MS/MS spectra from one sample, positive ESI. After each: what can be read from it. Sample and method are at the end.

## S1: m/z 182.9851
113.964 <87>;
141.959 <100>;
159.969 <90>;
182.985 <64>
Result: Likely inorganic or metal-containing ion. (p = 0.80).

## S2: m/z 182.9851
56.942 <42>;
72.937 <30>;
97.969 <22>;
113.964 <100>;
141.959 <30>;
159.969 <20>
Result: Likely inorganic or metal-containing ion. (p = 0.80).

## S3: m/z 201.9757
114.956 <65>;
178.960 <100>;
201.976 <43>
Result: Likely inorganic or metal-containing ion. A better scan would help confirm this. (p = 0.78).

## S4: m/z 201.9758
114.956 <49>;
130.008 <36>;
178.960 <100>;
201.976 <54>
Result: Likely inorganic or metal-containing ion. (p = 0.80).
